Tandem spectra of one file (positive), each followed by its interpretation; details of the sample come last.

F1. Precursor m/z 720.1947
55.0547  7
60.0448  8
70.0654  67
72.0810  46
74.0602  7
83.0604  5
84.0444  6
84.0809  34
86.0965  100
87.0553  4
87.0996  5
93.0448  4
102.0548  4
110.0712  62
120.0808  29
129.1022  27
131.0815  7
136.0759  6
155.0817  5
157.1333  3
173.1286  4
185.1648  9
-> Fragments with one fitting formula: 155.0817 C7H11N2O2+, 136.0759 C8H10NO+, 131.0815 C5H11N2O2+, 129.1022 C6H13N2O+, 120.0808 C8H10N+, 110.0712 C5H8N3+, 86.0965 C5H12N+, 84.0809 C5H10N+, 84.0444 C4H6NO+, 74.0602 C3H8NO+, 72.0810 C4H10N+, 70.0654 C4H8N+, 60.0448 C2H6NO+, 55.0547 C4H7+. Often a marker: 120.0808 (phenylalanine immonium), 110.0712 (histidine immonium), 86.0965 (leucine or isoleucine immonium); isomers are possible. Retention time: 4.4 min.

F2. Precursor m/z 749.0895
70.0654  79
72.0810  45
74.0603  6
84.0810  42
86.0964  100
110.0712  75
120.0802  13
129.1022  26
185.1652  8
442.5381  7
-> Fragments with one fitting formula: 129.1022 C6H13N2O+, 120.0802 C8H10N+, 110.0712 C5H8N3+, 86.0964 C5H12N+, 84.0810 C5H10N+, 74.0603 C3H8NO+, 72.0810 C4H10N+, 70.0654 C4H8N+. Often a marker: 110.0712 (histidine immonium), 86.0964 (leucine or isoleucine immonium), 84.0810 (lysine or pipecolate immonium); isomers are possible. Retention time: 4.4 min.

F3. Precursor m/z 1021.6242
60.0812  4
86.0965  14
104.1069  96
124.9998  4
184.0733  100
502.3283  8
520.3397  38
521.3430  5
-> Fragments with one fitting formula: 104.1069 C5H14NO+, 86.0965 C5H12N+. Often a marker: 104.1069 (choline); isomers are possible. Retention time: 6.0 min.

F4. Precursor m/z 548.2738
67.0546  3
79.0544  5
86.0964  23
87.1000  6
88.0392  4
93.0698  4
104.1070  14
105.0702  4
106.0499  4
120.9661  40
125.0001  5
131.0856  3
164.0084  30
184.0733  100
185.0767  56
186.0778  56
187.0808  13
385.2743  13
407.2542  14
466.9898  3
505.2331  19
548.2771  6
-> Tentative composition C27H44NNaO7P+. Class: Glycerophospholipids. Confidence 0.64. Retention time: 6.0 min.
Peak formulas, by exact mass: 79.0544 C6H7+; 86.0964 C5H12N+; 88.0392 C3H6NO2+; 104.1070 C5H14NO+; 105.0702 C8H9+; 164.0084 C2H8NNaO4P+; 385.2743 C25H37O3+; 505.2331 C25H39NaO7P+ (C2H5N lost); 548.2771 C27H44NNaO7P+ precursor

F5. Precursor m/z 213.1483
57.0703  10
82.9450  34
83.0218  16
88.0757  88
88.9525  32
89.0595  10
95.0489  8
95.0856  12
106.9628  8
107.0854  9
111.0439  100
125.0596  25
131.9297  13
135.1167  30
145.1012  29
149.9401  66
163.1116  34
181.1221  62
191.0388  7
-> Ion C12H21O3+, likely [M+H]+ of C12H20O3; structure open. A better scan would help confirm this. Confidence 0.89. Retention time: 5.7 min.
Peak formulas, by exact mass: 57.0703 C4H9+; 95.0489 C6H7O+; 95.0856 C7H11+; 107.0854 C8H11+; 111.0439 C6H7O2+; 125.0596 C7H9O2+ (C5H12O lost); 135.1167 C10H15+ (C2H6O3 lost); 145.1012 C11H13+ (CH8O3 lost); 163.1116 C11H15O+ (CH6O2 lost); 181.1221 C11H17O2+ (CH4O lost)

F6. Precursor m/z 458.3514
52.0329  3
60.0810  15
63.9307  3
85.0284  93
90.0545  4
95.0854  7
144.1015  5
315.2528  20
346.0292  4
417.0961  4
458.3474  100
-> Fragments with one fitting formula: 95.0854 C7H11+, 85.0284 C4H5O2+, 60.0810 C3H10N+. Often a marker: 85.0284 (the acylcarnitine marker); isomers are possible. Retention time: 5.5 min.

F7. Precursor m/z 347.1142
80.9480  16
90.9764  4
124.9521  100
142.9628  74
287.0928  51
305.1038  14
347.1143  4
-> Precursor loses C2H2O to 305.1038, C2H4O2 to 287.0928. Retention time: 5.6 min.

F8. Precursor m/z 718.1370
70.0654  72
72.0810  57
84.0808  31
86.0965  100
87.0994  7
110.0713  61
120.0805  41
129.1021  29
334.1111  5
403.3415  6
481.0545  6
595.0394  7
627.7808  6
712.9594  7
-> Fragments with one fitting formula: 129.1021 C6H13N2O+, 120.0805 C8H10N+, 110.0713 C5H8N3+, 86.0965 C5H12N+, 84.0808 C5H10N+, 72.0810 C4H10N+, 70.0654 C4H8N+. Often a marker: 120.0805 (phenylalanine immonium), 110.0713 (histidine immonium), 86.0965 (leucine or isoleucine immonium); isomers are possible. Retention time: 4.5 min.

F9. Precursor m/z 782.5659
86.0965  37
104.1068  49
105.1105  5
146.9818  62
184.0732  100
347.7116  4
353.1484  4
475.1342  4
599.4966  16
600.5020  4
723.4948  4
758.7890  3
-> Tentative composition C42H82NNaO8P+. Class: Glycerophospholipids. Confidence 0.79. Retention time: 6.0 min.
Peak formulas, by exact mass: 86.0965 C5H12N+; 104.1068 C5H14NO+; 146.9818 C2H5NaO4P+

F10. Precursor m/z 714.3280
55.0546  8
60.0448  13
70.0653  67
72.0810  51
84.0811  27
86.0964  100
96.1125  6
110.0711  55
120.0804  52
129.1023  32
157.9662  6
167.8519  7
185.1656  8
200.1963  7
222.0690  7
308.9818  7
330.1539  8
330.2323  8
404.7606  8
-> Fragments with one fitting formula: 129.1023 C6H13N2O+, 120.0804 C8H10N+, 110.0711 C5H8N3+, 86.0964 C5H12N+, 84.0811 C5H10N+, 72.0810 C4H10N+, 70.0653 C4H8N+, 60.0448 C2H6NO+, 55.0546 C4H7+. Often a marker: 120.0804 (phenylalanine immonium), 110.0711 (histidine immonium), 86.0964 (leucine or isoleucine immonium); isomers are possible. Retention time: 4.5 min.

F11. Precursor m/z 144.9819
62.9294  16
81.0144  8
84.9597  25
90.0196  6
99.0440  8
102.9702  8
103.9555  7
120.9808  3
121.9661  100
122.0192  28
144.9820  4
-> Reads as inorganic or metal-containing ion. Confidence 0.80. Retention time: 5.3 min.

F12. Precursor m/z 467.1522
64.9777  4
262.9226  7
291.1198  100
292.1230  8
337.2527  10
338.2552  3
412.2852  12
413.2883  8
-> Ion C20H28NaO11+, likely [M+Na]+ of C20H28O11; structure open. Confidence 0.83. Retention time: 4.5 min.
Peak formulas, by exact mass: 291.1198 C14H20NaO5+
Candidates for C20H28O11 [M+Na]+, with the chance of each: CC12CCC(C(=O)OC3OC(C(=O)O)C(O)C(O)C3O)C(CCC(=O)O)C1CCC2=O (0.24); other (0.76)

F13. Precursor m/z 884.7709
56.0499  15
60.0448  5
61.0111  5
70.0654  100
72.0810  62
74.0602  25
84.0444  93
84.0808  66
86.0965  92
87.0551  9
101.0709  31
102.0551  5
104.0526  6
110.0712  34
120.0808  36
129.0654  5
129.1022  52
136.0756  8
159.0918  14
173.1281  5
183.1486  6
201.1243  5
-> Fragments with one fitting formula: 159.0918 C10H11N2+, 136.0756 C8H10NO+, 129.1022 C6H13N2O+, 129.0654 C5H9N2O2+, 120.0808 C8H10N+, 110.0712 C5H8N3+, 101.0709 C4H9N2O+, 87.0551 C3H7N2O+, 86.0965 C5H12N+, 84.0808 C5H10N+, 84.0444 C4H6NO+, 74.0602 C3H8NO+, 72.0810 C4H10N+, 70.0654 C4H8N+, 60.0448 C2H6NO+, 56.0499 C3H6N+. Often a marker: 120.0808 (phenylalanine immonium), 110.0712 (histidine immonium), 86.0965 (leucine or isoleucine immonium); isomers are possible. Retention time: 5.5 min.

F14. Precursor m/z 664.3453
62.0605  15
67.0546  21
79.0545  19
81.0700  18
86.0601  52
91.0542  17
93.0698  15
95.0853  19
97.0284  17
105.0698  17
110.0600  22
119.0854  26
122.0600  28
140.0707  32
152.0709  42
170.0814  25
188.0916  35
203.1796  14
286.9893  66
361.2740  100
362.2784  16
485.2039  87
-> Ion C31H55NO12P+, likely [M+H]+ of C31H54NO12P; structure open. Confidence 0.77. Retention time: 5.9 min.
Peak formulas, by exact mass: 62.0605 C2H8NO+; 67.0546 C5H7+; 79.0545 C6H7+; 81.0700 C6H9+; 86.0601 C4H8NO+; 91.0542 C7H7+; 93.0698 C7H9+; 95.0853 C7H11+; 97.0284 C5H5O2+; 105.0698 C8H9+; 110.0600 C6H8NO+; 119.0854 C9H11+; 122.0600 C7H8NO+; 140.0707 C7H10NO2+; 152.0709 C8H10NO2+; 170.0814 C8H12NO3+; 188.0916 C8H14NO4+; 203.1796 C15H23+; 361.2740 C23H37O3+
Candidates for C31H54NO12P [M+H]+, with the chance of each: CCCCCC=CCC=CCC=CCC=CCCCC(=O)OC(CO)COP(=O)(O)OCCNCC1(O)OCC(O)C(O)C1O (in silico) (0.08); CCCCCC=CCC=CCC=CCC=CCCCC(=O)OCC(O)COP(=O)(O)OCCNCC1(O)OCC(O)C(O)C1O (in silico) (0.03); other (0.89)

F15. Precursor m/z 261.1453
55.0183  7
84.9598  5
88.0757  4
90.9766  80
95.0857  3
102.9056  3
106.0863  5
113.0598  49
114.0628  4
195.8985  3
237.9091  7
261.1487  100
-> Tentative composition C16H21O3+. Retention time: 4.8 min.

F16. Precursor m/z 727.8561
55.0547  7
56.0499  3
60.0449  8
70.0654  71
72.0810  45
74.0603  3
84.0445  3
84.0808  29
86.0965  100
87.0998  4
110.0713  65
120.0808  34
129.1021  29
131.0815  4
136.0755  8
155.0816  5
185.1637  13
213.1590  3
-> Fragments with one fitting formula: 155.0816 C7H11N2O2+, 136.0755 C8H10NO+, 129.1021 C6H13N2O+, 120.0808 C8H10N+, 110.0713 C5H8N3+, 86.0965 C5H12N+, 84.0808 C5H10N+, 72.0810 C4H10N+, 70.0654 C4H8N+, 60.0449 C2H6NO+, 55.0547 C4H7+. Often a marker: 120.0808 (phenylalanine immonium), 110.0713 (histidine immonium), 86.0965 (leucine or isoleucine immonium); isomers are possible. Retention time: 4.5 min.

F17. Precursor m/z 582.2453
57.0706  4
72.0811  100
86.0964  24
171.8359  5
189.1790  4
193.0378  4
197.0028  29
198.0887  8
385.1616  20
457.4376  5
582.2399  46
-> Fragments with one fitting formula: 86.0964 C5H12N+, 72.0811 C4H10N+. Often a marker: 86.0964 (leucine or isoleucine immonium); isomers are possible. Formula candidates: C28H41NO10P+, score 0.17. Retention time: 5.5 min.

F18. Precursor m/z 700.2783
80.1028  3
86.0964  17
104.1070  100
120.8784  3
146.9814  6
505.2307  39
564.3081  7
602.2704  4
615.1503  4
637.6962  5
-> Fragments with one fitting formula: 104.1070 C5H14NO+, 86.0964 C5H12N+. Often a marker: 104.1070 (choline), 86.0964 (leucine or isoleucine immonium); isomers are possible. Retention time: 5.8 min.

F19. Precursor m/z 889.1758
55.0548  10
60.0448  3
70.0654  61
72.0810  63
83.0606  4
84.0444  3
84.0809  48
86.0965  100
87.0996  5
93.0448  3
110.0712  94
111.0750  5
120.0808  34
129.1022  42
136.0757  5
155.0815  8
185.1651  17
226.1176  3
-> Fragments with one fitting formula: 155.0815 C7H11N2O2+, 136.0757 C8H10NO+, 129.1022 C6H13N2O+, 120.0808 C8H10N+, 110.0712 C5H8N3+, 86.0965 C5H12N+, 84.0809 C5H10N+, 72.0810 C4H10N+, 70.0654 C4H8N+, 55.0548 C4H7+. Often a marker: 120.0808 (phenylalanine immonium), 110.0712 (histidine immonium), 86.0965 (leucine or isoleucine immonium); isomers are possible. Retention time: 4.5 min.

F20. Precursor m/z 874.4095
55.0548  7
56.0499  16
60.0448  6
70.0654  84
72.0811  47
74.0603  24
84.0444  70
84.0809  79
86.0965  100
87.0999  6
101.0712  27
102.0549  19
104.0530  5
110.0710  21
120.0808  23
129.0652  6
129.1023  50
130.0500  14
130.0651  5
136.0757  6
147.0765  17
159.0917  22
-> Fragments with one fitting formula: 159.0917 C10H11N2+, 147.0765 C5H11N2O3+, 136.0757 C8H10NO+, 130.0651 C9H8N+, 130.0500 C5H8NO3+, 129.1023 C6H13N2O+, 129.0652 C5H9N2O2+, 120.0808 C8H10N+, 110.0710 C5H8N3+, 102.0549 C4H8NO2+, 101.0712 C4H9N2O+, 86.0965 C5H12N+, 84.0809 C5H10N+, 84.0444 C4H6NO+, 74.0603 C3H8NO+, 72.0811 C4H10N+, 70.0654 C4H8N+, 60.0448 C2H6NO+, 56.0499 C3H6N+, 55.0548 C4H7+. Often a marker: 159.0917 (tryptophan immonium), 120.0808 (phenylalanine immonium), 110.0710 (histidine immonium); isomers are possible. Retention time: 5.4 min.

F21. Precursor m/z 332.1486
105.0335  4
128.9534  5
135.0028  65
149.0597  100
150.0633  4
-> Tentatively Diethylene glycol dibenzoate, O=C(OCCOCCOC(=O)c1ccccc1)c1ccccc1 (C18H18O5, [M+NH4]+). The call may need more than this one scan. Confidence 0.57. Retention time: 5.2 min.
Peak formulas, by exact mass: 149.0597 C9H9O2+
Candidates for C18H18O5 [M+NH4]+, with the chance of each: Diethylene glycol dibenzoate, O=C(OCCOCCOC(=O)c1ccccc1)c1ccccc1 (0.57); other (0.43)

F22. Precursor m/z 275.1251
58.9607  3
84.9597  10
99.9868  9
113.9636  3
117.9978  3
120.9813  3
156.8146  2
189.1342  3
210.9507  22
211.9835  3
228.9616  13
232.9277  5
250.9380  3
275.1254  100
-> Tentative composition C14H20NaO4+. Another ion of the same compound would help confirm this. Retention time: 4.7 min.
